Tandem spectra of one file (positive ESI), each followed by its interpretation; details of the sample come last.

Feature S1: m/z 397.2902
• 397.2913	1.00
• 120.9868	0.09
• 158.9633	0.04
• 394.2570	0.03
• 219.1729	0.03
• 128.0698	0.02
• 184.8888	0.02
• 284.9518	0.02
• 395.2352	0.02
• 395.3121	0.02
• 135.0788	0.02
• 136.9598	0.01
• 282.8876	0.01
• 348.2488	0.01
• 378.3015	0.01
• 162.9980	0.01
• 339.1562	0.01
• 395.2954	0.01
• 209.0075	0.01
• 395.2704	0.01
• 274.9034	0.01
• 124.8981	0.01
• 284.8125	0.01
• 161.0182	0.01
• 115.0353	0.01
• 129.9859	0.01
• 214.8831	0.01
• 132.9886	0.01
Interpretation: Fragments with one fitting formula: 128.0698 C6H10NO2+. No formula scored well. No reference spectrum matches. Observed at 564 s.

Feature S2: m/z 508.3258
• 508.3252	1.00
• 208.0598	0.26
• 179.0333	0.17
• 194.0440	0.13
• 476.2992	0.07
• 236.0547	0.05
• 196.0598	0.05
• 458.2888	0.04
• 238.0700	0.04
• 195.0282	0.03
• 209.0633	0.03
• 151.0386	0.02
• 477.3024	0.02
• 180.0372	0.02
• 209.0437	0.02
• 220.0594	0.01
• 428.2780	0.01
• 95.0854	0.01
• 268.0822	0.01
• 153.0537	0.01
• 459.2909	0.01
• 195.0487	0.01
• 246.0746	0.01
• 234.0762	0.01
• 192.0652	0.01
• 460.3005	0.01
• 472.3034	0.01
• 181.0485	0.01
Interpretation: Neutral losses: CH4O to 476.2992. Formula candidates: C28H46NO7+ (83% of fragment height). If C28H46NO7+: main product ions: 476.2992 C27H42NO6+, 458.2888 C27H40NO5+, 428.2780 C26H38NO4+, 246.0746 C13H12NO4+, 238.0700 C11H12NO5+, 236.0547 C11H10NO5+, 234.0762 C12H12NO4+, 220.0594 C11H10NO4+, 209.0437 C10H9O5+, 208.0598 C10H10NO4+, 196.0598 C9H10NO4+, 195.0282 C9H7O5+, 194.0440 C9H8NO4+, 179.0333 C9H7O4+, 153.0537 C8H9O3+, 151.0386 C8H7O3+, 95.0854 C7H11+. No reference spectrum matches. Observed at 367 s.

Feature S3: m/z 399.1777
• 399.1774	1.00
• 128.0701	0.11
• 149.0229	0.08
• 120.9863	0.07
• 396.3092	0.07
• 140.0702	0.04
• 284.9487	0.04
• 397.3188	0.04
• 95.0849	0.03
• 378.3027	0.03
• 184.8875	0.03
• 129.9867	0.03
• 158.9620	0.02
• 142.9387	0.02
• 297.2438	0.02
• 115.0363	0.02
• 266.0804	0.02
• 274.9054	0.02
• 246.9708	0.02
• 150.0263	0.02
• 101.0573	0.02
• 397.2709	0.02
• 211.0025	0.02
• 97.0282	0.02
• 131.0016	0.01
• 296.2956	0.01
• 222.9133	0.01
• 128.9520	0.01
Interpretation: Fragments with one fitting formula: 140.0702 C7H10NO2+, 128.0701 C6H10NO2+, 97.0282 C5H5O2+, 95.0849 C7H11+. No formula scored well. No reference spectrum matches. Observed at 501 s.

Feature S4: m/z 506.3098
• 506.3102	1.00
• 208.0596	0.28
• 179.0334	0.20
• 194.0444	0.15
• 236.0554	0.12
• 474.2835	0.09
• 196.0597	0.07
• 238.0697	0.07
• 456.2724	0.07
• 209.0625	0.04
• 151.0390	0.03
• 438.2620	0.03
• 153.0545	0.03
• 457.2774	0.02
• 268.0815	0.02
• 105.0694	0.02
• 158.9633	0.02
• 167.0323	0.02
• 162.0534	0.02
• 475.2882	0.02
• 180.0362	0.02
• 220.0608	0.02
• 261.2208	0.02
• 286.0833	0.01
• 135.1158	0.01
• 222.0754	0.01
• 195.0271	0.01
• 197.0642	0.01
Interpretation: Neutral losses: CH4O to 474.2835. Fragments with one fitting formula: 153.0545 C8H9O3+, 105.0694 C8H9+. No formula scored well. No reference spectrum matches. Observed at 345 s.

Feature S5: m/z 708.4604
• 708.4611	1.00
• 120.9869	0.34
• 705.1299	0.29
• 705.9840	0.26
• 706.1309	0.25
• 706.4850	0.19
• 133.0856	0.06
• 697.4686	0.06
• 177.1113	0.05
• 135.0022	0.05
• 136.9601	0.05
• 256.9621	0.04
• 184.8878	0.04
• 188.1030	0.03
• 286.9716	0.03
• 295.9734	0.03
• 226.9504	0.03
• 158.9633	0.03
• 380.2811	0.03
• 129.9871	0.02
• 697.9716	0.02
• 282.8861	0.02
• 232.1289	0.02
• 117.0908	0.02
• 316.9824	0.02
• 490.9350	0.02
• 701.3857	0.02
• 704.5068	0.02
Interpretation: Fragments with one fitting formula: 133.0856 C6H13O3+, 117.0908 C6H13O2+. Often a marker: 133.0856 (polyethylene glycol unit); isomers are possible. No formula scored well. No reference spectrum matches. Observed at 604 s.

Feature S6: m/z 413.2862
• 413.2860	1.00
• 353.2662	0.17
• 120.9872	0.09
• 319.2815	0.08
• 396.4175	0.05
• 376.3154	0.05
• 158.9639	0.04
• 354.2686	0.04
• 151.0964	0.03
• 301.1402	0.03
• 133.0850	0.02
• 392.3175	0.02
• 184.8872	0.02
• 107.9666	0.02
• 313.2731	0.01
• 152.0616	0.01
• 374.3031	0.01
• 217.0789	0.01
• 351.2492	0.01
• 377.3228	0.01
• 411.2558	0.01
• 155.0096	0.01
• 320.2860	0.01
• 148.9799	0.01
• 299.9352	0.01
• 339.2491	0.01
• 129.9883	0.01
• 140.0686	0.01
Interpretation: Neutral losses: C2H4O2 to 353.2662. Fragments with one fitting formula: 151.0964 C6H15O4+, 133.0850 C6H13O3+. No formula scored well. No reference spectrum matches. Observed at 509 s.

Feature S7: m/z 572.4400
• 572.4399	1.00 (C34H58N3O4+ (precursor))
• 235.1067	0.18 (C12H15N2O3+)
• 338.3401	0.08 (C22H44NO+)
• 236.1102	0.03
• 234.0983	0.02 (C12H14N2O3+•)
• 284.2942	0.02 (C18H38NO+)
• 518.3195	0.02
• 410.3260	0.01 (C24H44NO4+)
• 339.3447	0.01
• 104.1060	0.01 (C5H14NO+)
• 554.4290	0.01 (C34H56N3O3+)
• 95.0849	0.01 (C7H11+)
• 570.4243	0.01
• 411.3274	0.01
• 109.1003	0.01 (C8H13+)
• 392.3137	0.01 (C24H42NO3+)
• 114.0547	0.01
• 97.1010	0.01
• 555.4341	0.01
Interpretation: Ion formula probably C34H58N3O4+. (p = 0.59). Observed at 415 s.

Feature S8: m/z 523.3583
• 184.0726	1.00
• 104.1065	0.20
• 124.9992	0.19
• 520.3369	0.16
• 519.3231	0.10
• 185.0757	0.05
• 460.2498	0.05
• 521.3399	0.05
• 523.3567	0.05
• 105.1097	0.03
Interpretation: The ion is C26H53NO7P+. Likely class: Glycerophospholipids. The selected precursor is its M+1 isotope peak. (p = 0.96). Observed at 411 s.

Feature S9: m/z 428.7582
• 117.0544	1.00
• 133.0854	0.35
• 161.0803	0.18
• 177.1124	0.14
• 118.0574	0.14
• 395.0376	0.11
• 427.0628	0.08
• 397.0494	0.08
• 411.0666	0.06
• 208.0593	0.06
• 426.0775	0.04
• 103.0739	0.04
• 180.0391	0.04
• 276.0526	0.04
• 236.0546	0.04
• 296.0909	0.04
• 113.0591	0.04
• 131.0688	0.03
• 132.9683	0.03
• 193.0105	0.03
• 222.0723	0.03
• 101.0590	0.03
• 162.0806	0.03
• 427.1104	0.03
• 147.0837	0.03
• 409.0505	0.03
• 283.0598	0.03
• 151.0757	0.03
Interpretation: Fragments with one fitting formula: 161.0803 C7H13O4+, 133.0854 C6H13O3+, 117.0544 C5H9O3+. Often a marker: 133.0854 (polyethylene glycol unit); isomers are possible. No formula scored well. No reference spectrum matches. Observed at 202 s.

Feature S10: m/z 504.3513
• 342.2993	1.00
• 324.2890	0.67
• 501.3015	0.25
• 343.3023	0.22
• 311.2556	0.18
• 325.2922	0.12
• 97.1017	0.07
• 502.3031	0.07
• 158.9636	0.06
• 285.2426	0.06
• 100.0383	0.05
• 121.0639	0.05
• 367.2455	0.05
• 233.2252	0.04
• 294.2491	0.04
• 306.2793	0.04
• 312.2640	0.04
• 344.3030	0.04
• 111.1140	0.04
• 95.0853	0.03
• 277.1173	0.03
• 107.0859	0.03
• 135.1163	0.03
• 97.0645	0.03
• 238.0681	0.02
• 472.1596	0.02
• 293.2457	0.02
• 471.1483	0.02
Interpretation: Neutral losses: C6H10O5 to 342.2993, C6H12O6 to 324.2890. No formula scored well. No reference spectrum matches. Observed at 314 s.

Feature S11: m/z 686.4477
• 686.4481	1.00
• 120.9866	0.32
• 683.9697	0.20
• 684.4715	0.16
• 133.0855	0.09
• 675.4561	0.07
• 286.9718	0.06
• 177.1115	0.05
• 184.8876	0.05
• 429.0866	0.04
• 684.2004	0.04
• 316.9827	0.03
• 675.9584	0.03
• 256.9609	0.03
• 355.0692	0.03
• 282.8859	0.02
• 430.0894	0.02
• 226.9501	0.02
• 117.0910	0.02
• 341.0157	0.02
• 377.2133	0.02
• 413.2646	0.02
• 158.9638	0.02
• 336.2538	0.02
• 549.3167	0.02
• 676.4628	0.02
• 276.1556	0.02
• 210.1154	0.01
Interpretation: Fragments with one fitting formula: 133.0855 C6H13O3+, 117.0910 C6H13O2+. Often a marker: 133.0855 (polyethylene glycol unit); isomers are possible. No formula scored well. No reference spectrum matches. Observed at 605 s.

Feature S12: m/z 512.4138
• 495.3869	1.00 (C26H55O8+)
• 133.0858	0.50 (C6H13O3+)
• 512.4122	0.33 (C26H58NO8+ (precursor))
• 177.1115	0.32 (C8H17O4+)
• 327.2003	0.28 (C14H31O8+)
• 496.3905	0.22
• 311.1256	0.21
• 257.2469	0.14 (C16H33O2+)
• 301.2734	0.12
• 221.1378	0.11 (C10H21O5+)
• 508.3240	0.10
• 497.3939	0.09
• 158.9635	0.08
• 120.9872	0.07
• 283.1742	0.06 (C12H27O7+)
• 437.1116	0.06
• 509.3275	0.05
• 161.1177	0.05
• 107.9664	0.05
• 328.2039	0.05
• 213.2226	0.05
• 297.2390	0.05
• 451.3600	0.04 (C24H51O7+)
• 312.1263	0.04
• 117.0904	0.04
• 239.1491	0.04
• 111.1170	0.04
• 452.3621	0.03
Interpretation: [M+NH4]+ of C26H54O8; a weak lead is Dodecylheptaglycol, CCCCCCCCCCCCOCCOCCOCCOCCOCCOCCOCCO or something close to it. Likely class: Organooxygen compounds. (p = 0.50). Observed at 460 s.
Structure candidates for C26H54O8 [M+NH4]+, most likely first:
- Dodecylheptaglycol, CCCCCCCCCCCCOCCOCCOCCOCCOCCOCCOCCO, p=0.42
- other, p=0.58

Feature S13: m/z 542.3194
• 542.3194	1.00 (C26H50NNaO7P+ (precursor))
• 104.1064	0.50 (C5H14NO+)
• 483.2462	0.43 (C23H41NaO7P+)
• 382.2941	0.23 (C22H40NO4+)
• 484.2495	0.11
• 114.0545	0.07 (C5H8NO2+)
• 146.9813	0.07 (C2H5NaO4P+)
• 140.0335	0.04 (C6H6NO3+)
• 383.2974	0.04
• 126.0541	0.04 (C6H8NO2+)
• 364.2834	0.03 (C22H38NO3+)
• 105.1098	0.03
• 95.0851	0.02 (C7H11+)
• 109.1005	0.02
• 485.2535	0.02
• 337.2732	0.02
• 158.0438	0.01
• 235.1068	0.01
• 97.0278	0.01
Interpretation: Tentatively the lipid LPC 18:2 (C26H50NO7P, [M+Na]+). (p = 0.51). Observed at 385 s.

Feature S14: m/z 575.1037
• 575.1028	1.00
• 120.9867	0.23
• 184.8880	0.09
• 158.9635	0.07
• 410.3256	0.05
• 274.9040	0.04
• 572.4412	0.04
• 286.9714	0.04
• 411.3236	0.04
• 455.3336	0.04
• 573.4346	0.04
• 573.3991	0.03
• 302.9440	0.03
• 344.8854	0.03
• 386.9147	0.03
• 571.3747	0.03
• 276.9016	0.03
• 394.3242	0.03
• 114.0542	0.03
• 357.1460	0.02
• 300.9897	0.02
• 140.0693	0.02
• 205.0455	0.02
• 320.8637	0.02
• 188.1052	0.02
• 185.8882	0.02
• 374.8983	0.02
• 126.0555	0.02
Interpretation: Fragments with one fitting formula: 114.0542 C5H8NO2+. No formula scored well. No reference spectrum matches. Observed at 542 s.

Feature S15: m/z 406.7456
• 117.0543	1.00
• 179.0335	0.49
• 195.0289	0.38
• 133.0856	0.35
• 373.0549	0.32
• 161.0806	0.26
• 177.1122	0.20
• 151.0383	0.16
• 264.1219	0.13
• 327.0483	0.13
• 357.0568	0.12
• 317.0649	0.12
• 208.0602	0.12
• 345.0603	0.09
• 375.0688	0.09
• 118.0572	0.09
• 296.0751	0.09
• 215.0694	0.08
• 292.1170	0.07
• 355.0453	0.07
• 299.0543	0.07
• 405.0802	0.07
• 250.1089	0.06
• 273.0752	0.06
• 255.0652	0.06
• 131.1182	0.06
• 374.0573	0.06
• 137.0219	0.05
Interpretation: Fragments with one fitting formula: 161.0806 C7H13O4+, 133.0856 C6H13O3+, 117.0543 C5H9O3+. Often a marker: 133.0856 (polyethylene glycol unit); isomers are possible. No formula scored well. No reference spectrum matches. Observed at 198 s.

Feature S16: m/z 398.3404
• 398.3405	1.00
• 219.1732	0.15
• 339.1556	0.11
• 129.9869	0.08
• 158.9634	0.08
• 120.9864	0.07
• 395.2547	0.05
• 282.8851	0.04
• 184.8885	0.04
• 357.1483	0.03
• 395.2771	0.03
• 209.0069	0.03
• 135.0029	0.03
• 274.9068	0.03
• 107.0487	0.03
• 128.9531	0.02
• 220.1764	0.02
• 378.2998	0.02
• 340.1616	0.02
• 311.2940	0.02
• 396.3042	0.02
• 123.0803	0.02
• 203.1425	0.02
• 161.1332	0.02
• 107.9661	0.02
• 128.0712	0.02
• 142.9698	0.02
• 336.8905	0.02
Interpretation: Ion formula probably C27H44NO+. Observed at 557 s.

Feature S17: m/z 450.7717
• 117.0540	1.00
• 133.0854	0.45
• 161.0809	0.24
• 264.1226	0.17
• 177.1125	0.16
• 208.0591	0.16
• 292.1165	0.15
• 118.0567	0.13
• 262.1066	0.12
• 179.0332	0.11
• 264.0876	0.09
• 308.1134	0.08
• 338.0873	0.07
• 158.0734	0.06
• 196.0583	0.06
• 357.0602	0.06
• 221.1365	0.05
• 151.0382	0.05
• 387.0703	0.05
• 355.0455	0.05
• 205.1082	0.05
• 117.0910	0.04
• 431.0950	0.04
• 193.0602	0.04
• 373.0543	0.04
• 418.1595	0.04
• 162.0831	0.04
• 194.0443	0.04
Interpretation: Fragments with one fitting formula: 133.0854 C6H13O3+, 117.0540 C5H9O3+. Often a marker: 133.0854 (polyethylene glycol unit); isomers are possible. No formula scored well. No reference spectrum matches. Observed at 205 s.

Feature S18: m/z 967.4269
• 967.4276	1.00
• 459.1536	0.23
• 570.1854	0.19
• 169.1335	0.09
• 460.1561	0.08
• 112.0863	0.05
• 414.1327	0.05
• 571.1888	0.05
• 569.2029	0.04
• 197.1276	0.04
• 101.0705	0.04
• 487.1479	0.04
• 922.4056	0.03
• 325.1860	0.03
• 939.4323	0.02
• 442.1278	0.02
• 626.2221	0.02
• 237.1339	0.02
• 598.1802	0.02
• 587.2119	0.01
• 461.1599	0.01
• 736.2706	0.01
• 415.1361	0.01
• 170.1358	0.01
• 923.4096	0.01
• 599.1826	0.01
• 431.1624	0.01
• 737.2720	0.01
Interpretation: Neutral losses: CO to 939.4323, CH3NO to 922.4056. Fragments with one fitting formula: 169.1335 C9H17N2O+, 112.0863 C5H10N3+, 101.0705 C4H9N2O+. No formula scored well. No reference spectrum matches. Observed at 212 s.

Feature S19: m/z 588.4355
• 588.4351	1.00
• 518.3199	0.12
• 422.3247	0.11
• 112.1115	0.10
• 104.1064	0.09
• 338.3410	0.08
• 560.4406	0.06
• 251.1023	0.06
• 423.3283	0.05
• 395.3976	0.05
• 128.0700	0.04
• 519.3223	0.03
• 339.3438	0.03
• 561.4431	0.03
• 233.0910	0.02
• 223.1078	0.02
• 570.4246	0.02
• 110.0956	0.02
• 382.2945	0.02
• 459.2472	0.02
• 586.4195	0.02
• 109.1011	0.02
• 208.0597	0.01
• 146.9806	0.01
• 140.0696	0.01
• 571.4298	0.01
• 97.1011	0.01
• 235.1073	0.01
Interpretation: Neutral losses: H2O to 570.4246, CO to 560.4406. Fragments with one fitting formula: 128.0700 C6H10NO2+, 112.1115 C7H14N+, 110.0956 C7H12N+, 109.1011 C8H13+, 104.1064 C5H14NO+, 97.1011 C7H13+. Often a marker: 104.1064 (choline); isomers are possible. No formula scored well. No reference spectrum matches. Observed at 410 s.

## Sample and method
Source given for the study: culture-fungus
Acquired on: maXis
This injection: material: fungal culture extract on rice medium; method: maXis QTOF LC-MS; medium: rice
Title: Deep Sea Marine Fungus VLC Fractions
Tags: Fungus, Marine, Solid media, Extracts
